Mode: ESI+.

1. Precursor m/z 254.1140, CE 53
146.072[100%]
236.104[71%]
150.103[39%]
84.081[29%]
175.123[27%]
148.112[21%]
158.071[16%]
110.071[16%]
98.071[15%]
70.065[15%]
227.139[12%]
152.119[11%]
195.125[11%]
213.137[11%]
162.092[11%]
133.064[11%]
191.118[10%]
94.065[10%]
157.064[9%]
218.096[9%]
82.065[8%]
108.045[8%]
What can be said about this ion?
Neutral losses: H2O to 236.104. Low-mass fragments fit 152.119 C8H14N3+, 150.103 C8H12N3+, 148.112 C10H14N+, 146.072 C8H8N3+, 110.071 C5H8N3+, 108.045 C6H6NO+, 98.071 C4H8N3+, 94.065 C6H8N+, 84.081 C5H10N+, 82.065 C5H8N+, 70.065 C4H8N+. Possible markers: 110.071 (histidine immonium), 84.081 (lysine or pipecolate immonium). No confident formula. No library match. The spectrum may be mixed. RT 10.3 min.

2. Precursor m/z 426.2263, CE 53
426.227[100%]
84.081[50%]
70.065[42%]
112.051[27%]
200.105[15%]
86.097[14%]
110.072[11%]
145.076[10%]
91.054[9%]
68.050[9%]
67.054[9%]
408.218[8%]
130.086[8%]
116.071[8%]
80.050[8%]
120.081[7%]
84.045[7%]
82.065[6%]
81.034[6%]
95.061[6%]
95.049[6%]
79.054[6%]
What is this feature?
Low-mass fragments fit 145.076 C9H9N2+, 130.086 C6H12NO2+, 120.081 C8H10N+, 116.071 C5H10NO2+, 112.051 C4H6N3O+, 110.072 C5H8N3+, 95.061 C5H7N2+, 95.049 C6H7O+, 91.054 C7H7+, 86.097 C5H12N+, 84.081 C5H10N+, 84.045 C4H6NO+, 82.065 C5H8N+, 81.034 C5H5O+, 80.050 C5H6N+, 79.054 C6H7+, 70.065 C4H8N+, 68.050 C4H6N+, 67.054 C5H7+. Possible markers: 110.072 (histidine immonium), 91.054 (benzyl or tropylium), 86.097 (leucine or isoleucine immonium). Formula candidates: C17H36N3O7S+ 0.19. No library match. RT 10.2 min.

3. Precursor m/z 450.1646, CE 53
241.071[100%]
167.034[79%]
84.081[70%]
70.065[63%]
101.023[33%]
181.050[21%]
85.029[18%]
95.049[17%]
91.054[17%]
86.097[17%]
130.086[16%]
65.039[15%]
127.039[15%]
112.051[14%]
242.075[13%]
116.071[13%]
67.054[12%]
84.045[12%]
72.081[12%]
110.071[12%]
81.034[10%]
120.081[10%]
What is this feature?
Low-mass fragments fit 130.086 C6H12NO2+, 127.039 C6H7O3+, 120.081 C8H10N+, 116.071 C5H10NO2+, 112.051 C4H6N3O+, 110.071 C5H8N3+, 101.023 C4H5O3+, 95.049 C6H7O+, 91.054 C7H7+, 86.097 C5H12N+, 85.029 C4H5O2+, 84.081 C5H10N+, 84.045 C4H6NO+, 81.034 C5H5O+, 72.081 C4H10N+, 70.065 C4H8N+, 67.054 C5H7+, 65.039 C5H5+. Possible markers: 91.054 (benzyl or tropylium), 86.097 (leucine or isoleucine immonium), 84.081 (lysine or pipecolate immonium). Formula candidates: C17H29N3O9P+ 0.19. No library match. RT 10.2 min.

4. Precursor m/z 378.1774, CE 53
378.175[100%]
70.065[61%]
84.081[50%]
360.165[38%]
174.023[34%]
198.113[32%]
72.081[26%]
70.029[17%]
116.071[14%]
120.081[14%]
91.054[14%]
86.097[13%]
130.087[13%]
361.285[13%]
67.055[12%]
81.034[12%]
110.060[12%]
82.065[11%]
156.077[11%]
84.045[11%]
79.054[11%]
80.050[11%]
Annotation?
Neutral losses: C6H12O6 to 198.113. Formula candidates: C16H28NO9+ 0.78. Top candidate: [M+H]+ of C16H27NO9. If C16H28NO9+: fragment formulas: 360.165 C16H26NO8+, 198.113 C10H16NO3+, 130.087 C6H12NO2+, 120.081 C8H10N+, 116.071 C5H10NO2+, 110.060 C6H8NO+, 91.054 C7H7+, 86.097 C5H12N+, 84.081 C5H10N+, 84.045 C4H6NO+, 82.065 C5H8N+, 81.034 C5H5O+, 80.050 C5H6N+, 79.054 C6H7+, 72.081 C4H10N+, 70.065 C4H8N+, 70.029 C3H4NO+, 67.055 C5H7+. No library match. The spectrum may be mixed. RT 10.2 min.

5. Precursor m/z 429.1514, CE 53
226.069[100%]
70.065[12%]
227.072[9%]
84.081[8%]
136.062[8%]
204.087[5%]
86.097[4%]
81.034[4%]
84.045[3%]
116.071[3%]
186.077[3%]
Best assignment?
Low-mass fragments fit 136.062 C5H6N5+, 84.081 C5H10N+, 70.065 C4H8N+. No confident formula. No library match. RT 10.3 min.

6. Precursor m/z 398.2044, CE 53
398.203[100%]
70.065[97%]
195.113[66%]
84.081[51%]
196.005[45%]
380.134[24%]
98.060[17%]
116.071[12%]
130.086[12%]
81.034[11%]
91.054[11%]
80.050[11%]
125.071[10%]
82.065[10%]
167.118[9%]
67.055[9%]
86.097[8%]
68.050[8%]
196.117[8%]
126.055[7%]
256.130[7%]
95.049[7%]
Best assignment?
Low-mass fragments fit 167.118 C9H15N2O+, 130.086 C6H12NO2+, 126.055 C6H8NO2+, 125.071 C6H9N2O+, 116.071 C5H10NO2+, 98.060 C5H8NO+, 95.049 C6H7O+, 91.054 C7H7+, 86.097 C5H12N+, 84.081 C5H10N+, 82.065 C5H8N+, 81.034 C5H5O+, 80.050 C5H6N+, 70.065 C4H8N+, 68.050 C4H6N+, 67.055 C5H7+. Possible markers: 84.081 (lysine or pipecolate immonium), 70.065 (proline immonium). Formula candidates: C17H28N5O6+ 0.40. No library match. The spectrum may be mixed. RT 10.4 min.

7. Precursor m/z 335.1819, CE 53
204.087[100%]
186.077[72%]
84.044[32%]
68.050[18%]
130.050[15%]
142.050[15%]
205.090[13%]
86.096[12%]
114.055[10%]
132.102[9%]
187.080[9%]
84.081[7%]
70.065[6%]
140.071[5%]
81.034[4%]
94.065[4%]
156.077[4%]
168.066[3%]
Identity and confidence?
Formula candidates: C14H27N2O7+ 0.64. Top candidate: [M+H]+ of C14H26N2O7. If C14H27N2O7+: peaks explained: 204.087 C8H14NO5+, 186.077 C8H12NO4+, 142.050 C6H8NO3+, 140.071 C7H10NO2+, 132.102 C6H14NO2+, 130.050 C5H8NO3+, 114.055 C5H8NO2+, 86.096 C5H12N+, 84.081 C5H10N+, 84.044 C4H6NO+, 70.065 C4H8N+, 68.050 C4H6N+. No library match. RT 10.4 min.

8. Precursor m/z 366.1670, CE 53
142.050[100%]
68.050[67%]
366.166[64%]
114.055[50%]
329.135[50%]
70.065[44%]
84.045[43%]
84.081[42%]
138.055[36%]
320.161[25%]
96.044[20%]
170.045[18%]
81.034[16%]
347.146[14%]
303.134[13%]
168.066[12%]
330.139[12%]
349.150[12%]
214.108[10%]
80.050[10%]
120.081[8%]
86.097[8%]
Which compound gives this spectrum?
Neutral losses: CH2O2 to 320.161. Formula candidates: C17H24N3O6+ 0.73. Top candidate: [M+H]+ of C17H23N3O6. If C17H24N3O6+: fragment formulas: 320.161 C16H22N3O4+, 303.134 C16H19N2O4+, 214.108 C10H16NO4+, 170.045 C7H8NO4+, 168.066 C8H10NO3+, 142.050 C6H8NO3+, 138.055 C7H8NO2+, 120.081 C8H10N+, 114.055 C5H8NO2+, 96.044 C5H6NO+, 86.097 C5H12N+, 84.081 C5H10N+, 84.045 C4H6NO+, 81.034 C5H5O+, 80.050 C5H6N+, 70.065 C4H8N+, 68.050 C4H6N+. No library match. RT 10.4 min.

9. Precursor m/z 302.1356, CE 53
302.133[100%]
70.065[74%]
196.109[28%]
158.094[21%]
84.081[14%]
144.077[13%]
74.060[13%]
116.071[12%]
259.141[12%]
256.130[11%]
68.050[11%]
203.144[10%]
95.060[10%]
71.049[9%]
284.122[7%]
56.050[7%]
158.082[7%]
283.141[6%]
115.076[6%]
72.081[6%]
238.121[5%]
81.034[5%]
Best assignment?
Neutral losses: CH2O2 to 256.130. Formula candidates: C12H20N3O6+ 0.88. Top candidate: [M+H]+ of C12H19N3O6. If C12H20N3O6+: peaks explained: 256.130 C11H18N3O4+, 196.109 C9H14N3O2+, 158.082 C7H12NO3+, 144.077 C5H10N3O2+, 116.071 C5H10NO2+, 115.076 C6H11O2+, 95.060 C5H7N2+, 84.081 C5H10N+, 81.034 C5H5O+, 74.060 C3H8NO+, 72.081 C4H10N+, 71.049 C4H7O+, 70.065 C4H8N+, 68.050 C4H6N+, 56.050 C3H6N+. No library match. RT 10.4 min.

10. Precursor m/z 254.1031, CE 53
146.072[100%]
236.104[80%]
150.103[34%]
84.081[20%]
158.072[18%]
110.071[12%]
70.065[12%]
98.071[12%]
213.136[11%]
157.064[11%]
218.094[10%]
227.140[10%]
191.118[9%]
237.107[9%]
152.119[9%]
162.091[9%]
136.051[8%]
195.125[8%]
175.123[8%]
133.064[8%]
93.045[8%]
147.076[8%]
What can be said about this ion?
Low-mass fragments fit 158.072 C9H8N3+, 150.103 C8H12N3+, 146.072 C8H8N3+, 110.071 C5H8N3+, 98.071 C4H8N3+, 93.045 C5H5N2+, 84.081 C5H10N+, 70.065 C4H8N+. Possible markers: 84.081 (lysine or pipecolate immonium). No confident formula. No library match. The spectrum may be mixed. RT 10.3 min.

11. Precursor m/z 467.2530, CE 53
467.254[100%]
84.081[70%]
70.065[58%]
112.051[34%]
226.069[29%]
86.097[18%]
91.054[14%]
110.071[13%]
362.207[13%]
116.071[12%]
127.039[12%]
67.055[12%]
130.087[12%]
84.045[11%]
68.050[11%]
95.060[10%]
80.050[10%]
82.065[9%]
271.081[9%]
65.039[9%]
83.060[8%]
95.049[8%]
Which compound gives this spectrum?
Low-mass fragments fit 130.087 C6H12NO2+, 127.039 C6H7O3+, 116.071 C5H10NO2+, 112.051 C4H6N3O+, 110.071 C5H8N3+, 95.060 C5H7N2+, 95.049 C6H7O+, 91.054 C7H7+, 86.097 C5H12N+, 84.081 C5H10N+, 84.045 C4H6NO+, 83.060 C4H7N2+, 82.065 C5H8N+, 80.050 C5H6N+, 70.065 C4H8N+, 68.050 C4H6N+, 67.055 C5H7+, 65.039 C5H5+. Possible markers: 110.071 (histidine immonium), 91.054 (benzyl or tropylium), 86.097 (leucine or isoleucine immonium). No confident formula. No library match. RT 10.3 min.

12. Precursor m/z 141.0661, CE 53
123.055[100%] = C6H7N2O+ (loss of H2O)
81.045[65%] = C4H5N2+ (loss of C2H4O2)
95.060[23%] = C5H7N2+ (loss of CH2O2)
141.066[20%] = C6H9N2O2+ (precursor)
124.059[9%]
68.050[7%] = C4H6N+ (loss of C2H3NO2)
82.048[4%]
Annotation?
[M+H]+ of C6H8N2O2; best candidate, uncertain: imidazole propionate, O=C(O)CCc1c[nH]cn1. RT 10.4 min.
Candidates for C6H8N2O2 [M+H]+, with the chance of each: 53% imidazole propionate, O=C(O)CCc1c[nH]cn1 | 5% 2-(1,2-dihydropyrazin-2-yl)acetic acid, O=C(O)CC1C=NC=CN1 | 42% other

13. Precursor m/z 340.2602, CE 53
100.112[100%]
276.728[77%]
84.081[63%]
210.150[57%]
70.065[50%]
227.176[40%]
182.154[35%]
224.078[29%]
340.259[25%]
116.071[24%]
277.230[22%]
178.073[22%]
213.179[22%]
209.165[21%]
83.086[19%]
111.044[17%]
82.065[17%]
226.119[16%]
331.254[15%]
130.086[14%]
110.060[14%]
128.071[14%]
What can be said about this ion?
Low-mass fragments fit 130.086 C6H12NO2+, 128.071 C6H10NO2+, 116.071 C5H10NO2+, 111.044 C6H7O2+, 110.060 C6H8NO+, 100.112 C6H14N+, 84.081 C5H10N+, 83.086 C6H11+, 82.065 C5H8N+, 70.065 C4H8N+. Possible markers: 84.081 (lysine or pipecolate immonium), 70.065 (proline immonium). No confident formula. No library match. The spectrum may be mixed. RT 10.4 min.

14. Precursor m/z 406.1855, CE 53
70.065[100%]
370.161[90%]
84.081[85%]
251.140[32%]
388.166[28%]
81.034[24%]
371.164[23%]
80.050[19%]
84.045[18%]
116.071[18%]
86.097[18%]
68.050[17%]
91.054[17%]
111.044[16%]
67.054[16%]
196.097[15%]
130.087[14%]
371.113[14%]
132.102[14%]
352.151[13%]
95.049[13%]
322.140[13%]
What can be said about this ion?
Low-mass fragments fit 132.102 C6H14NO2+, 130.087 C6H12NO2+, 116.071 C5H10NO2+, 111.044 C6H7O2+, 95.049 C6H7O+, 91.054 C7H7+, 86.097 C5H12N+, 84.081 C5H10N+, 84.045 C4H6NO+, 81.034 C5H5O+, 80.050 C5H6N+, 70.065 C4H8N+, 68.050 C4H6N+, 67.054 C5H7+. Possible markers: 91.054 (benzyl or tropylium), 86.097 (leucine or isoleucine immonium), 84.081 (lysine or pipecolate immonium). No confident formula. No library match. The spectrum may be mixed. RT 10.2 min.

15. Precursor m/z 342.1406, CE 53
163.060[100%] = C6H11O5+ (loss of C6H13NO5)
70.065[88%]
117.055[44%] = C5H9O3+
238.119[37%]
75.044[35%] = C3H7O2+
116.071[33%]
85.029[32%] = C4H5O2+
84.081[32%]
112.051[21%]
204.087[19%] = C8H14NO5+ (loss of C4H10O5)
301.151[15%]
325.150[13%]
145.050[13%] = C6H9O4+ (loss of C6H15NO6)
71.049[13%] = C4H7O+
186.075[13%]
100.112[12%]
68.050[11%]
98.060[10%]
80.050[10%]
84.045[9%]
72.081[9%]
127.039[9%] = C6H7O3+
Identity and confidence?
Ion formula probably C12H24NO10+. The call may need more than this one scan. RT 10.3 min.

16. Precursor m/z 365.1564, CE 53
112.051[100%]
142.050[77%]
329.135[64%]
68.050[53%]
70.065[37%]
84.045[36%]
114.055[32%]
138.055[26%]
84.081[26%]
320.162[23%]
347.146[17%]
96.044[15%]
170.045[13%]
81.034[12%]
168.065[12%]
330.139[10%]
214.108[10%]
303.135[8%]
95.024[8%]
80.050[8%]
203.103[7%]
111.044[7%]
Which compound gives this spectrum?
Neutral losses: H2O to 347.146, 2 H2O to 329.135. Low-mass fragments fit 170.045 C7H8NO4+, 168.065 C8H10NO3+, 142.050 C6H8NO3+, 138.055 C7H8NO2+, 114.055 C5H8NO2+, 112.051 C4H6N3O+, 111.044 C6H7O2+, 96.044 C5H6NO+, 95.024 C4H3N2O+, 84.081 C5H10N+, 84.045 C4H6NO+, 81.034 C5H5O+, 80.050 C5H6N+, 70.065 C4H8N+, 68.050 C4H6N+. Possible markers: 84.081 (lysine or pipecolate immonium), 84.045 (glutamate or glutamine fragment), 70.065 (proline immonium). No confident formula. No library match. RT 10.3 min.

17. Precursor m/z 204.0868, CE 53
186.077[100%] = C8H12NO4+ (loss of H2O)
84.045[60%] = C4H6NO+ (loss of C4H8O4)
142.050[33%] = C6H8NO3+ (loss of C2H6O2)
130.050[32%] = C5H8NO3+ (loss of C3H6O2)
114.055[28%] = C5H8NO2+ (loss of C3H6O3)
68.050[26%] = C4H6N+ (loss of C4H8O5)
204.087[17%] = C8H14NO5+ (precursor)
140.071[13%] = C7H10NO2+ (loss of CH2O2 + H2O)
187.080[13%]
168.066[7%] = C8H10NO3+ (loss of 2 H2O)
112.076[5%] = C6H10NO+ (loss of C2H4O4)
94.065[5%] = C6H8N+ (loss of C2H6O5)
85.048[4%]
143.054[4%]
57.034[3%]
82.065[3%]
Which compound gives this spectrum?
[M+H]+ of C8H13NO5; best candidate, uncertain: 1-(2,3-dihydroxypropyl)-5-oxopyrrolidine-2-carboxylic acid, O=C(O)C1CCC(=O)N1CC(O)CO. Class: Carboxylic acids and derivatives. RT 10.2 min.
Candidates for C8H13NO5 [M+H]+, with the chance of each: 51% 1-(2,3-dihydroxypropyl)-5-oxopyrrolidine-2-carboxylic acid, O=C(O)C1CCC(=O)N1CC(O)CO | 4% 3-hydroxy-2-(4-hydroxy-2-oxopyrrolidin-1-yl)butanoic acid, CC(O)C(C(=O)O)N1CC(O)CC1=O | 3% O=C(O)CN1C(=O)CCC1C(O)CO (in silico) | 42% other

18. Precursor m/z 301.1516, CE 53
301.150[100%] = C12H21N4O5+ (precursor)
70.065[56%] = C4H8N+
196.109[24%] = C9H14N3O2+ (loss of C3H7NO3)
126.092[17%] = C7H12NO+ (loss of C5H9N3O4)
84.081[15%] = C5H10N+
158.093[13%] = C6H12N3O2+ (loss of C6H9NO3)
144.077[11%] = C5H10N3O2+ (loss of C7H11NO3)
74.060[11%] = C3H8NO+
116.071[11%] = C5H10NO2+ (loss of C7H11N3O3)
259.141[10%] = C10H19N4O4+ (loss of C2H2O)
199.108[9%] = C9H15N2O3+ (loss of C3H6N2O2)
68.050[9%] = C4H6N+
71.049[7%] = C4H7O+
283.140[7%] = C12H19N4O4+ (loss of H2O)
81.045[6%] = C4H5N2+
114.066[6%] = C4H8N3O+ (loss of C8H13NO4)
95.060[6%] = C5H7N2+
81.034[6%] = C5H5O+
158.082[6%] = C7H12NO3+ (loss of C5H9N3O2)
80.050[6%] = C5H6N+
56.050[6%] = C3H6N+
284.116[5%]
Which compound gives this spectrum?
Ion C12H21N4O5+, likely [M+H]+ of C12H20N4O5; structure open. RT 10.2 min.

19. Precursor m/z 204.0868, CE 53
186.077[100%] = C8H12NO4+ (loss of H2O)
84.045[57%] = C4H6NO+ (loss of C4H8O4)
130.050[32%] = C5H8NO3+ (loss of C3H6O2)
142.050[31%] = C6H8NO3+ (loss of C2H6O2)
68.050[27%] = C4H6N+ (loss of C4H8O5)
114.055[23%] = C5H8NO2+ (loss of C3H6O3)
204.087[19%] = C8H14NO5+ (precursor)
140.071[13%] = C7H10NO2+ (loss of CH2O2 + H2O)
187.080[10%]
168.066[6%] = C8H10NO3+ (loss of 2 H2O)
112.076[5%] = C6H10NO+ (loss of C2H4O4)
94.065[5%] = C6H8N+ (loss of C2H6O5)
What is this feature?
[M+H]+ of C8H13NO5; best candidate, uncertain: 1-(2,3-dihydroxypropyl)-5-oxopyrrolidine-2-carboxylic acid, O=C(O)C1CCC(=O)N1CC(O)CO. RT 10.4 min.
Candidates for C8H13NO5 [M+H]+, with the chance of each: 51% 1-(2,3-dihydroxypropyl)-5-oxopyrrolidine-2-carboxylic acid, O=C(O)C1CCC(=O)N1CC(O)CO | 4% 3-hydroxy-2-(4-hydroxy-2-oxopyrrolidin-1-yl)butanoic acid, CC(O)C(C(=O)O)N1CC(O)CC1=O | 3% O=C(O)CN1C(=O)CCC1C(O)CO (in silico) | 42% other

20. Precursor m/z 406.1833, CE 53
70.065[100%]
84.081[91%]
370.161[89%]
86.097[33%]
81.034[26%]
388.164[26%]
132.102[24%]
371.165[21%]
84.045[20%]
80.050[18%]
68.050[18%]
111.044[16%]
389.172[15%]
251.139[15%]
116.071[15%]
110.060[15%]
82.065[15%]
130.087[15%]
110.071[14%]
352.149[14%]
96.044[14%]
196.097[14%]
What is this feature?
Neutral losses: 2 H2O to 370.161. Low-mass fragments fit 132.102 C6H14NO2+, 130.087 C6H12NO2+, 116.071 C5H10NO2+, 111.044 C6H7O2+, 110.071 C5H8N3+, 110.060 C6H8NO+, 96.044 C5H6NO+, 86.097 C5H12N+, 84.081 C5H10N+, 84.045 C4H6NO+, 82.065 C5H8N+, 81.034 C5H5O+, 80.050 C5H6N+, 70.065 C4H8N+, 68.050 C4H6N+. Possible markers: 86.097 (leucine or isoleucine immonium), 84.081 (lysine or pipecolate immonium), 84.045 (glutamate or glutamine fragment). Formula candidates: C16H28N3O9+ 0.14. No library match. RT 10.4 min.

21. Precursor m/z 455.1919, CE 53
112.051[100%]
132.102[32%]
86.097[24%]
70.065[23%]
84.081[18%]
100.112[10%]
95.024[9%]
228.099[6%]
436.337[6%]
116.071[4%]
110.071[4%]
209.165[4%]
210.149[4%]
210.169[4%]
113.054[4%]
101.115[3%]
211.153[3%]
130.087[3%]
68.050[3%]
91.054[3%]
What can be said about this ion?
Low-mass fragments fit 132.102 C6H14NO2+, 112.051 C4H6N3O+, 100.112 C6H14N+, 95.024 C4H3N2O+, 86.097 C5H12N+, 84.081 C5H10N+, 70.065 C4H8N+. Possible markers: 86.097 (leucine or isoleucine immonium), 84.081 (lysine or pipecolate immonium), 70.065 (proline immonium). No confident formula. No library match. RT 10.4 min.

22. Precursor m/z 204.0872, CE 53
186.077[100%] = C8H12NO4+ (loss of H2O)
84.045[58%] = C4H6NO+ (loss of C4H8O4)
130.050[32%] = C5H8NO3+ (loss of C3H6O2)
142.050[30%] = C6H8NO3+ (loss of C2H6O2)
114.055[25%] = C5H8NO2+ (loss of C3H6O3)
68.050[25%] = C4H6N+ (loss of C4H8O5)
204.087[19%] = C8H14NO5+ (precursor)
140.071[13%] = C7H10NO2+ (loss of CH2O2 + H2O)
187.080[10%]
168.066[6%] = C8H10NO3+ (loss of 2 H2O)
94.065[5%] = C6H8N+ (loss of C2H6O5)
112.076[3%]
Best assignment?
[M+H]+ of C8H13NO5; best candidate, uncertain: 1-(2,3-dihydroxypropyl)-5-oxopyrrolidine-2-carboxylic acid, O=C(O)C1CCC(=O)N1CC(O)CO. RT 10.4 min.
Candidates for C8H13NO5 [M+H]+, with the chance of each: 51% 1-(2,3-dihydroxypropyl)-5-oxopyrrolidine-2-carboxylic acid, O=C(O)C1CCC(=O)N1CC(O)CO | 4% 3-hydroxy-2-(4-hydroxy-2-oxopyrrolidin-1-yl)butanoic acid, CC(O)C(C(=O)O)N1CC(O)CC1=O | 3% O=C(O)CN1C(=O)CCC1C(O)CO (in silico) | 42% other

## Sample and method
Organism listed for the study: Mus musculus
MS platform: Thermo Q Exactive Orbitrap
Preparation in this study: Stool homogenized in 50% acetonitrile, extracted with cold methanol containing labelled internal standards; 10 uL injected on HILIC (ZIC-pHILIC) LC-MS, Q Exactive Orbitrap, full scan with polarity switching, 85-1275 m/z; IDEOM processing.
Study design: Germ-free NOD mice were colonized with stool microbiota from human trial participants who did or did not respond to short-chain fatty acid biotherapy. Stool metabolomes of the pups were compared between mice receiving responder and non-responder microbiota.
This injection: material: Feces; chromatography: HILIC; Merck SeQuant ZIC-pHILIC (150 x 2.1mm,5um)
Data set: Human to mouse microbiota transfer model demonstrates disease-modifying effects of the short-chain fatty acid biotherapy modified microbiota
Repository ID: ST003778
